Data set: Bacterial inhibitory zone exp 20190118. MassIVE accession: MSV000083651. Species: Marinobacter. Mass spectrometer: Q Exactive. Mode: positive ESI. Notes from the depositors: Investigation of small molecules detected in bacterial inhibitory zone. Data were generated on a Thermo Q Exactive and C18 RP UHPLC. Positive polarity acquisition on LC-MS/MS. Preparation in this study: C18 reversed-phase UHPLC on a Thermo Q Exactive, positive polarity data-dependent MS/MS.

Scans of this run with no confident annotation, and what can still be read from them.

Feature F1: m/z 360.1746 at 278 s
TOP (50-100%): 117.0698 [C9H9+], 244.1120 [C18H14N+], 360.1747 [precursor] | MID (5-20%): 118.0731, 243.1044, 245.1158 | LOW (0-5%): 71.9768, 142.1116, 173.1300, 224.0002, 230.0962 [C17H12N+], 281.0541, 324.8433
Interpretation: Ion C27H22N+, likely [M+H]+ of C27H21N; structure open.

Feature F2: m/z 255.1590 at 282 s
TOP (50-100%): 195.1380 [C12H19O2+] | HIGH (20-50%): 100.1121, 109.1013 [C8H13+] | MID (5-20%): 57.0703 [C4H9+], 84.9599, 133.0279 [C8H5O2+], 135.0797 [C9H11O+], 137.0962 [C9H13O+], 139.0750 [C8H11O2+], 149.1326 [C11H17+], 151.1483 [C11H19+], 158.9282, 167.1432 [C11H19O+], 176.9379, 191.1426 [C13H19O+], 196.1405, 204.9335, 232.9279
Interpretation: Ion C14H23O4+, likely [M+H]+ of C14H22O4; structure open.

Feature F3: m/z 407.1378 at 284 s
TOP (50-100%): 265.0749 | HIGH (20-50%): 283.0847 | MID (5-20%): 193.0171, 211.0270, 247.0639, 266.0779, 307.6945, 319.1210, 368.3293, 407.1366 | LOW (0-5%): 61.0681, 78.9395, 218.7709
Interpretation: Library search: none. Formula candidates: C18H23N4O5S+ (75% of fragment height).

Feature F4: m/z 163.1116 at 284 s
TOP (50-100%): 121.0648 [C8H9O+] | MID (5-20%): 55.0547 [C4H7+], 72.9374, 113.9636, 131.9740, 135.0802 [C9H11O+], 139.9819, 163.1114 [precursor] | LOW (0-5%): 100.0239, 107.0492 [C7H7O+], 121.1012, 122.0681, 140.0299
Interpretation: Ion C11H15O+, likely [M+H]+ of C11H14O; structure open.

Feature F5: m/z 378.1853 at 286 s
TOP (50-100%): 244.1121 [C18H14N+] | HIGH (20-50%): 360.1749 [C27H22N+] | MID (5-20%): 61.9120, 130.0651 [C9H8N+], 167.1935, 245.1163, 278.8600
Interpretation: Ion C27H24NO+, likely [M+H]+ of C27H23NO; structure open.

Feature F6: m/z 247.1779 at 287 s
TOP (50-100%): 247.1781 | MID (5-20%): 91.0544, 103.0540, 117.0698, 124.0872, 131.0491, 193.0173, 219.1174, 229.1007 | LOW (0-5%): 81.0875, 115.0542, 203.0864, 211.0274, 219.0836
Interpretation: Composition C13H24N2NaO+; not identified further. This ion alone may not settle the call.

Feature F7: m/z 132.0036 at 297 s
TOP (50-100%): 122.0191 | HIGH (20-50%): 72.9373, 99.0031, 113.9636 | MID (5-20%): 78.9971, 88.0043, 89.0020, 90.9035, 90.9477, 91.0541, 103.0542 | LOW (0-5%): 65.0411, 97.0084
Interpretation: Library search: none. No confident formula.

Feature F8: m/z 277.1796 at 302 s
TOP (50-100%): 235.1694 [C15H23O2+], 277.1796 [precursor] | MID (5-20%): 57.0705 [C4H9+], 179.1070 [C11H15O2+], 236.1732 | LOW (0-5%): 88.0215, 128.9064, 159.1170, 161.0956, 212.9454, 219.1378
Interpretation: [M+H]+ of C17H24O3; a weak lead is (2,6-ditert-butyl-4-formylphenyl) acetate, CC(=O)Oc1c(C(C)(C)C)cc(C=O)cc1C(C)(C)C or something close to it.
Candidates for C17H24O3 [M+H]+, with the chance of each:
- (2,6-ditert-butyl-4-formylphenyl) acetate, CC(=O)Oc1c(C(C)(C)C)cc(C=O)cc1C(C)(C)C: 0.38
- (2,4-ditert-butyl-6-formylphenyl) acetate, CC(=O)Oc1c(C=O)cc(C(C)(C)C)cc1C(C)(C)C: 0.05
- (3,6-ditert-butyl-2-formylphenyl) acetate, CC(=O)Oc1c(C(C)(C)C)ccc(C(C)(C)C)c1C=O: 0.03
- CC(=O)OC=C1C=C(C(C)(C)C)C(=O)C(C(C)(C)C)=C1: 0.03
- none of these: 0.51

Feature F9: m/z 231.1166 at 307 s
TOP (50-100%): 231.1169 [precursor] | HIGH (20-50%): 216.0932 [C17H12+•] | MID (5-20%): 215.0854 [C17H11+] | LOW (0-5%): 51.0337, 84.9599, 105.0334, 107.1454, 109.1484, 115.0544 [C9H7+], 115.0959, 153.0688, 171.1175
Interpretation: Best ion formula, uncertain: C18H15+.

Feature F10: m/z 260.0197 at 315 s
TOP (50-100%): 260.0201 [precursor] | HIGH (20-50%): 165.9779 [C7H4NS2+], 166.9860 [C7H5NS2+•] | LOW (0-5%): 63.9670, 97.8605, 163.9010, 223.1235
Interpretation: Ion C13H10NOS2+, likely [M+H]+ of C13H9NOS2; structure open.
Candidates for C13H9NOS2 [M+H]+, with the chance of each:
- 2-(1,3-benzothiazol-2-ylsulfanyl)phenol, Oc1ccccc1Sc1nc2ccccc2s1: 0.12
- 2-(2,1-benzothiazol-3-ylsulfanyl)phenol, Oc1ccccc1Sc1snc2ccccc12: 0.05
- none of these: 0.83

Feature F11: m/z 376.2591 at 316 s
TOP (50-100%): 376.2594 [precursor] | MID (5-20%): 57.0704 [C4H9+ (*C(C)(C)C)], 209.1283 [C11H17N2O2+], 292.2017 [C16H26N3O2+ (*Nc1cc(NC(=O)C(C)(C)C)cc(NC(=O)C(C)(C)C)c1)], 293.1852 [C16H25N2O3+], 302.1862 [C17H24N3O2+] | LOW (0-5%): 125.0711 [C6H9N2O+], 126.0550 [C6H8NO2+], 208.1439, 210.1122 [C11H16NO3+], 218.1287 [C12H16N3O+], 219.1129 [C12H15N2O2+], 275.1751 [C16H23N2O2+ (*c1cc(NC(=O)C(C)(C)C)cc(NC(=O)C(C)(C)C)c1)], 294.1879, 303.1892, 358.2482 [C21H32N3O2+]
Interpretation: Likely CC(C)(C)C(=O)Nc1cc(NC(=O)C(C)(C)C)cc(NC(=O)C(C)(C)C)c1 (C21H33N3O3, [M+H]+).
Candidates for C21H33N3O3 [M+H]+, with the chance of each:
- CC(C)(C)C(=O)Nc1cc(NC(=O)C(C)(C)C)cc(NC(=O)C(C)(C)C)c1: 0.75
- none of these: 0.25

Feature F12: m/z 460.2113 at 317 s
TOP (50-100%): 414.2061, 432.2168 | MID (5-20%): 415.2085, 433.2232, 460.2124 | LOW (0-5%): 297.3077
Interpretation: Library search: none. No confident formula. Precursor loses CO to 432.2168, CH2O2 to 414.2061.

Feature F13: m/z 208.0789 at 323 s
TOP (50-100%): 72.0447 [C3H6NO+] | MID (5-20%): 84.9597, 208.0791 [precursor] | LOW (0-5%): 73.0481, 125.9866, 143.9969, 149.0598
Interpretation: Best ion formula, uncertain: C11H14NOS+.

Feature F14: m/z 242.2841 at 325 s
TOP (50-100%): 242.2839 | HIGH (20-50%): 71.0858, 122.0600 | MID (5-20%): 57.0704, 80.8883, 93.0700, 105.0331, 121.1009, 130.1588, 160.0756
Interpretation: Composition C16H36N+; not identified further.

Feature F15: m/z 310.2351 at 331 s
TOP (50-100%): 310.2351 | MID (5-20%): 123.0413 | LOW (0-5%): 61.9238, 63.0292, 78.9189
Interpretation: Best ion formula, uncertain: C16H33NNaO3+.

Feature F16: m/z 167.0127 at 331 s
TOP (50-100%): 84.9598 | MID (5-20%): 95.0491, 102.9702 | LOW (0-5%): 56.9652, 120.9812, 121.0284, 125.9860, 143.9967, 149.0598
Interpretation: Likely inorganic or metal-containing ion.

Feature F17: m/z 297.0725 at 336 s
TOP (50-100%): 214.9943 [C7H7N2O2S2+] | HIGH (20-50%): 83.0856 [C6H11+] | MID (5-20%): 55.0547 [C4H7+], 169.9728 [C6H4NOS2+], 215.9784, 297.0725 [precursor] | LOW (0-5%): 134.0058, 152.0162, 215.9973
Interpretation: Tentatively N-cyclohexyl-1,3-benzothiazole-2-sulfonamide, O=S(=O)(NC1CCCCC1)c1nc2ccccc2s1 (C13H16N2O2S2, [M+H]+). Class: Benzothiazoles.
Candidates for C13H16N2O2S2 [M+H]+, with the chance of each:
- N-cyclohexyl-1,3-benzothiazole-2-sulfonamide, O=S(=O)(NC1CCCCC1)c1nc2ccccc2s1: 0.58
- none of these: 0.42

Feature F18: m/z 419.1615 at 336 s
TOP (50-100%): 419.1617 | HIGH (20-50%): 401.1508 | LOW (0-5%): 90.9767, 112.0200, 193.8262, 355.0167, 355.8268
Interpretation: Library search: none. Formula candidates: C22H28FN2OS2+ (60% of fragment height). If right, neutral C22H27FN2OS2, [M+H]+. Under C22H28FN2OS2+: fragment formulas: 401.1508 C22H26FN2S2+, 112.0200 C5H3FNO+. Precursor loses H2O to 401.1508.

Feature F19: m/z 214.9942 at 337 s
TOP (50-100%): 214.9943 [precursor] | HIGH (20-50%): 169.9729 [C6H4NOS2+] | MID (5-20%): 84.9597, 92.0495 [C6H6N+], 106.0288 [C6H4NO+], 124.0216 [C6H6NS+], 134.0059 [C7H4NS+], 152.0164 [C7H6NOS+], 153.9776 [C6H4NS2+], 158.9279, 176.9384, 204.9328 | LOW (0-5%): 102.9704, 141.9781 [C5H4NS2+], 210.9928
Interpretation: Composition C7H7N2O2S2+; not identified further. Class: Benzothiazoles.

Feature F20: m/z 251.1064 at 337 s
TOP (50-100%): 215.0856 [C17H11+], 233.0959 [C17H13O+] | HIGH (20-50%): 193.0833, 205.1010 [C16H13+] | MID (5-20%): 191.1932 | LOW (0-5%): 78.9577
Interpretation: Ion C17H15O2+, likely [M+H]+ of C17H14O2; structure open.
Candidates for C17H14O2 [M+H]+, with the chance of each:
- spiro[1,2-dihydroindene-3,3'-4H-isochromene]-1'-one, O=C1OC2(CCc3ccccc32)Cc2ccccc21: 0.12
- 3-[(E)-2-phenylethenyl]-3,4-dihydroisochromen-1-one, O=C1OC(C=Cc2ccccc2)Cc2ccccc21: 0.03
- O=C1OC2(Cc3ccccc3C2)Cc2ccccc21 (in silico): 0.03
- none of these: 0.82

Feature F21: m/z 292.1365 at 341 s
TOP (50-100%): 274.1259 [C16H20NOS+], 292.1363 [precursor] | HIGH (20-50%): 246.1309 [C15H20NS+] | MID (5-20%): 95.0855 [C7H11+], 107.1315, 162.0364 [C9H8NS+], 275.1281
Interpretation: Ion C16H22NO2S+, likely [M+H]+ of C16H21NO2S; structure open.

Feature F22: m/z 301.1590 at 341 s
TOP (50-100%): 223.1115 [C16H15O+], 301.1570 [precursor] | HIGH (20-50%): 105.0699 [C8H9+] | MID (5-20%): 62.9421, 76.0435, 106.1165, 145.0653 [C10H9O+], 164.8535, 224.1142, 285.2390
Interpretation: Ion C22H21O+, likely [M+H]+ of C22H20O; structure open.

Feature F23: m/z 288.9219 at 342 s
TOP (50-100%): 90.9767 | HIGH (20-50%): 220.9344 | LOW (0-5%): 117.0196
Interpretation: Likely inorganic or metal-containing ion. This scan alone may not settle the call.

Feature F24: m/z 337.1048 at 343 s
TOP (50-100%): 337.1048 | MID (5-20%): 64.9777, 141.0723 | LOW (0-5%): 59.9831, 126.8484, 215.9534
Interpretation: Best ion formula, uncertain: C18H18NaO5+. This scan alone may not settle the call.

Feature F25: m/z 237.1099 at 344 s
TOP (50-100%): 105.0699 [C8H9+], 179.0680 [C8H12NaO3+], 222.1037 | HIGH (20-50%): 60.0246, 103.0023 [C3H3O4+]
Interpretation: Best ion formula, uncertain: C11H18NaO4+.
Candidates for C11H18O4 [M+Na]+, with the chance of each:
- CCOC(=O)C1CC(CC(C)C)OC1=O (in silico): 0.07
- (2,2-dimethyl-1,3-dioxolan-4-yl)methyl 3-methylbut-2-enoate, CC(C)=CC(=O)OCC1COC(C)(C)O1: 0.03
- none of these: 0.90
